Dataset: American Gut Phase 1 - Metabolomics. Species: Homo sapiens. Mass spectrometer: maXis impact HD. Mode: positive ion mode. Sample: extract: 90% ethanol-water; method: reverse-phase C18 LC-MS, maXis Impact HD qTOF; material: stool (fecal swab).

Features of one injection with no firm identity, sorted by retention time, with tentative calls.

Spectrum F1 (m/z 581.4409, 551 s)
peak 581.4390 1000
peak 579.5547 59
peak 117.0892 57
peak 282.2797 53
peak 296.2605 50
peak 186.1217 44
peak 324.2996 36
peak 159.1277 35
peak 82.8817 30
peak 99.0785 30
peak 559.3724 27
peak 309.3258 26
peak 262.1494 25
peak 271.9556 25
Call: Ion formula probably C32H62NaO7+. This ion alone may not settle the call.

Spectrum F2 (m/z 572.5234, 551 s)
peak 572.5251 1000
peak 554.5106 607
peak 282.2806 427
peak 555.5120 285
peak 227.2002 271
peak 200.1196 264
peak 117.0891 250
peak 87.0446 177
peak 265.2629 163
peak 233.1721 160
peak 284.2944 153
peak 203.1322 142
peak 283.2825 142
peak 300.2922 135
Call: Ion formula probably C34H70NO5+.

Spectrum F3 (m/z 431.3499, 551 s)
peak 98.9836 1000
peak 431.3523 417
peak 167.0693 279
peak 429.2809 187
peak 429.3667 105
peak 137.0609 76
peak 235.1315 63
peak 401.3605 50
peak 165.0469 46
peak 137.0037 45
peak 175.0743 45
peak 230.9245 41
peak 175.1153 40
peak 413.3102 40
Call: Ion formula probably C28H47O3+. A better scan would help confirm this. Much of the strong signal is not assigned to this ion.

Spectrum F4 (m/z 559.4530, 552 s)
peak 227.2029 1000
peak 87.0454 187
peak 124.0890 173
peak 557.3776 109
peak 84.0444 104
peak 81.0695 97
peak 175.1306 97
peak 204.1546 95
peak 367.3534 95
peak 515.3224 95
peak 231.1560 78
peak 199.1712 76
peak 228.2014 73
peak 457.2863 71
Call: Ion formula C32H63O7+; adduct and structure open. A better scan would help confirm this.

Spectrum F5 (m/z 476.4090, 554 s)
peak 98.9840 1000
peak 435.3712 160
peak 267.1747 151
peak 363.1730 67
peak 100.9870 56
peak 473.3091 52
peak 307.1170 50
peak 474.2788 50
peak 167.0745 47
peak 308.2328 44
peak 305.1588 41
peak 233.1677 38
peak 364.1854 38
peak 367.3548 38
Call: Ion formula probably C30H54NO3+. A better scan would help confirm this. Much of the strong signal is not assigned to this ion.

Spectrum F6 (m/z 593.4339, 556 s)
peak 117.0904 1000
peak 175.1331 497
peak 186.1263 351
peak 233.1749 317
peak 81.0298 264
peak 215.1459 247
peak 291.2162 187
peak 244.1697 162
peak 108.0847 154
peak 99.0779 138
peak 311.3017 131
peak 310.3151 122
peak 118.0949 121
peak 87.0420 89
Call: A weak lead: HexCer 24:1;O3, C30H57NO9, [M+NH4]+. A better scan would help confirm this.
Peak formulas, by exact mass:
  117.0904 C6H13O2+
  175.1331 C9H19O3+
  186.1263 C13H16N+
  233.1749 C12H25O4+
  244.1697 C16H22NO+
  291.2162 C15H31O5+

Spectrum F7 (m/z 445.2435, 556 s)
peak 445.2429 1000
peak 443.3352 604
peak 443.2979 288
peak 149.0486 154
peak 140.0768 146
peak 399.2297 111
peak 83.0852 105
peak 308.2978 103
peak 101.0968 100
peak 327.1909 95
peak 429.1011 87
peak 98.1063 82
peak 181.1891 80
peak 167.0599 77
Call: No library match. Formula: undetermined. Small ions: 101.0968 C6H13O+, 83.0852 C6H11+.

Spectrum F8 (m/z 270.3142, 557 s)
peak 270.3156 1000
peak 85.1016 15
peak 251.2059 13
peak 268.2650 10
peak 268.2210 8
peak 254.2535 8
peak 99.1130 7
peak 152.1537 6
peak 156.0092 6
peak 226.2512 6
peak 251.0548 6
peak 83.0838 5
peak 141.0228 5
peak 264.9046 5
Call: Ion formula probably C18H40N+.

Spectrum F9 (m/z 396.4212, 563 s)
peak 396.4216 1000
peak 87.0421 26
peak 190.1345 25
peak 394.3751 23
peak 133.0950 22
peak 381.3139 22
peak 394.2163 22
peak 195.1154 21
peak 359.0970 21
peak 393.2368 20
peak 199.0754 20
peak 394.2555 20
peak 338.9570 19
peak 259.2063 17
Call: Ion formula probably C26H54NO+. A better scan would help confirm this.

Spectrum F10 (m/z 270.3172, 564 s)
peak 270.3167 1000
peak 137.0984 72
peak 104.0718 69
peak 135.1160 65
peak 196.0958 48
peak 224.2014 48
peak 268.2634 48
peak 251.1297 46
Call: Ion formula C18H40N+; adduct and structure open. A better scan would help confirm this.

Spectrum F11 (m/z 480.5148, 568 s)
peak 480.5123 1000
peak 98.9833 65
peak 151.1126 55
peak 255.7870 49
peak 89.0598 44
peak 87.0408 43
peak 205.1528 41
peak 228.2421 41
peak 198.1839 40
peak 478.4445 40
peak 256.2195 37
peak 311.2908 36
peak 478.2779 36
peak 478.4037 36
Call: Ion formula probably C32H66NO+. A better scan would help confirm this.

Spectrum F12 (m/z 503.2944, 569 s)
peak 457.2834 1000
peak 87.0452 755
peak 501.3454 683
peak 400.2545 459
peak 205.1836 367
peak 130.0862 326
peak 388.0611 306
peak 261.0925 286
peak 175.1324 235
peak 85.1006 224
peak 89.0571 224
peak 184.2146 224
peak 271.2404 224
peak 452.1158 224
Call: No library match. Formula: undetermined. Small ions: 130.0862 C6H12NO2+, 85.1006 C6H13+.

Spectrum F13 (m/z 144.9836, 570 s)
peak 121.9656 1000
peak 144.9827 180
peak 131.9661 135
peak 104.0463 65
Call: Ion formula probably C5H2N2NaS+. A better scan would help confirm this. Much of the strong signal is not assigned to this ion.

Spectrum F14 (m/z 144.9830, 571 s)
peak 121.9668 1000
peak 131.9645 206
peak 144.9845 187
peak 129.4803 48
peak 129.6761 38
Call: Ion formula probably C5H2N2NaS+. A better scan would help confirm this. Much of the strong signal is not assigned to this ion.

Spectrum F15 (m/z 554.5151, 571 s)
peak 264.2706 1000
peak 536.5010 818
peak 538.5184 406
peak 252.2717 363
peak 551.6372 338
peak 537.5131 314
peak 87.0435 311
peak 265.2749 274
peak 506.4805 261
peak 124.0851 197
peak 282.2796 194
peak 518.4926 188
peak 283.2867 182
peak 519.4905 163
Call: Ion formula C34H68NO4+; adduct and structure open.

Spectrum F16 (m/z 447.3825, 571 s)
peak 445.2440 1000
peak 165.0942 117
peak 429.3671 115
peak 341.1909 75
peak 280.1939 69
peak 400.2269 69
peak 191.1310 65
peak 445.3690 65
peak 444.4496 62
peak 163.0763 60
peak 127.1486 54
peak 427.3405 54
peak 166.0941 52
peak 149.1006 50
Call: Ion formula probably C29H51O3+. Much of the strong signal is not assigned to this ion.

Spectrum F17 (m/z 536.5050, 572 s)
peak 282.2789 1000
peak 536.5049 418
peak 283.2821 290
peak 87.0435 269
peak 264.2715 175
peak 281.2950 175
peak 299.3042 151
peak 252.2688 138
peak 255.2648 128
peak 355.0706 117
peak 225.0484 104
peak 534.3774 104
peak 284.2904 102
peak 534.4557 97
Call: Ion formula probably C34H66NO3+.
Peak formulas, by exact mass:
  87.0435 C4H7O2+
  252.2688 C17H34N+
  282.2789 C18H36NO+
  536.5049 C34H66NO3+ precursor

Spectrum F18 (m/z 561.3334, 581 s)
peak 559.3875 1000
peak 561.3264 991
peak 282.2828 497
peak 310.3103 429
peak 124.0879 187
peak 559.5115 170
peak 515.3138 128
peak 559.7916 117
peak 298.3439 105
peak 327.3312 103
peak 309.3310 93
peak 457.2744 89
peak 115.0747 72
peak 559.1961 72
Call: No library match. Formula: undetermined.

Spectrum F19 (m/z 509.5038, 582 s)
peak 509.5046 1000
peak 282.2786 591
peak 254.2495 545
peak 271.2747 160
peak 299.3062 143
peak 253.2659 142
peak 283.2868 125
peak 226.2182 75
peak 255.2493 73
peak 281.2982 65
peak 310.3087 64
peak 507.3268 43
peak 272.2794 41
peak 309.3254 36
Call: Ion formula probably C32H65N2O2+. A better scan would help confirm this.
Chance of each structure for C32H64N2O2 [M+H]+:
  N-[2-(tetradecanoylamino)ethyl]hexadecanamide, CCCCCCCCCCCCCCCC(=O)NCCNC(=O)CCCCCCCCCCCCC 0.11
  N-[4-(tetradecanoylamino)butyl]tetradecanamide, CCCCCCCCCCCCCC(=O)NCCCCNC(=O)CCCCCCCCCCCCC 0.03
  other 0.86
Peak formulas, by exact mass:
  271.2747 C16H35N2O+
  282.2786 C18H36NO+
  299.3062 C18H39N2O+
  309.3254 C20H41N2+
  310.3087 C20H40NO+
  509.5046 C32H65N2O2+ precursor

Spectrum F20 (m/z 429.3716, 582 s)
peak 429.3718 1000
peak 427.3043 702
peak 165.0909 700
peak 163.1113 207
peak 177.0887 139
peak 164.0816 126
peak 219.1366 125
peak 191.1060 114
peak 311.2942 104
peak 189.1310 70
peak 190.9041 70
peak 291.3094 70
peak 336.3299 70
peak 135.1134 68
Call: Ion formula C29H49O2+; adduct and structure open.
Peak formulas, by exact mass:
  163.1113 C11H15O+
  165.0909 C10H13O2+
  191.1060 C12H15O2+
  219.1366 C14H19O2+
  311.2942 C20H39O2+
  429.3718 C29H49O2+ precursor

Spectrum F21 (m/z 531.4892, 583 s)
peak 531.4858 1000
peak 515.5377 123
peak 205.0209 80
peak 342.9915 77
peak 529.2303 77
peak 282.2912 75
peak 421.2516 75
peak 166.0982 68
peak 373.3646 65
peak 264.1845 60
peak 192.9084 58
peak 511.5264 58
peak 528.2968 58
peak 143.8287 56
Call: Ion formula C32H64N2NaO2+; adduct and structure open. This ion alone may not settle the call.

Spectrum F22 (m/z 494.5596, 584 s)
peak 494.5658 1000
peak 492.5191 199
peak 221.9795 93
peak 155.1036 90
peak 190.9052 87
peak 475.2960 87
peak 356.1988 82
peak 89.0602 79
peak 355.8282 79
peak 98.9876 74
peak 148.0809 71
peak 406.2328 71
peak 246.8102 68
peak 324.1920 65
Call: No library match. Formula: undetermined. Small ions: 89.0602 C4H9O2+. Often a marker: 89.0602 (polyethylene glycol unit); isomers are possible.

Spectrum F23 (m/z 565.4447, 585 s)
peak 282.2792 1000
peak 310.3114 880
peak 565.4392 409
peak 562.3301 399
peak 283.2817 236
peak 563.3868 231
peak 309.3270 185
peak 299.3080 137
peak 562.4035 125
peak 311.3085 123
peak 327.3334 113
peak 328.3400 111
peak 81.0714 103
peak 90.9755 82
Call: Ion formula probably C32H62NaO6+. This ion alone may not settle the call. Much of the strong signal is not assigned to this ion.

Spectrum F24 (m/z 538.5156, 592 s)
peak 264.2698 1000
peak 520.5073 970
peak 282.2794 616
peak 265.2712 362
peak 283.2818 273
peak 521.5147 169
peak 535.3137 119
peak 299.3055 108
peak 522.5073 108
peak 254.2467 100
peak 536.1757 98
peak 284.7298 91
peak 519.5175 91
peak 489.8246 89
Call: Ion formula C34H68NO3+; adduct and structure open. A better scan would help confirm this.

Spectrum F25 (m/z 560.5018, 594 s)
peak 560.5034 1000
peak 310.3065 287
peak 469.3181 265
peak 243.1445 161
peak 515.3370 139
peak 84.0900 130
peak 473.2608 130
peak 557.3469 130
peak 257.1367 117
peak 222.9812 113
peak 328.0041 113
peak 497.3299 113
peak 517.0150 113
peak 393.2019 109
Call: Ion formula probably C36H66NO3+. A better scan would help confirm this.

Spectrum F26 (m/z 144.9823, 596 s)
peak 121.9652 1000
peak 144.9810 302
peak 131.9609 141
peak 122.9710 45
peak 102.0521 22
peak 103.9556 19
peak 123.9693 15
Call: Likely inorganic or metal-containing ion.

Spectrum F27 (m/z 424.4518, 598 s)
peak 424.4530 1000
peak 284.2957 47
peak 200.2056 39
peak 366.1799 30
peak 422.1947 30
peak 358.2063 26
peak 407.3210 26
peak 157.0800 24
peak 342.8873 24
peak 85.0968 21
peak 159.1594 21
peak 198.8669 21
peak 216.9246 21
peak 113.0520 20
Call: Ion formula probably C28H58NO+.

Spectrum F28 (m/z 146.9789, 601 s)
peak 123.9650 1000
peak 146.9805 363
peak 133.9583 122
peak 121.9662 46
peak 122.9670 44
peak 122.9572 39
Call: Likely inorganic or metal-containing ion.

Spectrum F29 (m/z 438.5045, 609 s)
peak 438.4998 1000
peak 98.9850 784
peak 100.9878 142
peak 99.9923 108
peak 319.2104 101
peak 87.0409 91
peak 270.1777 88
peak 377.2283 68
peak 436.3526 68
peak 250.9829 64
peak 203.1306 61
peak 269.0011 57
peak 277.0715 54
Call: Likely inorganic or metal-containing ion. A better scan would help confirm this.
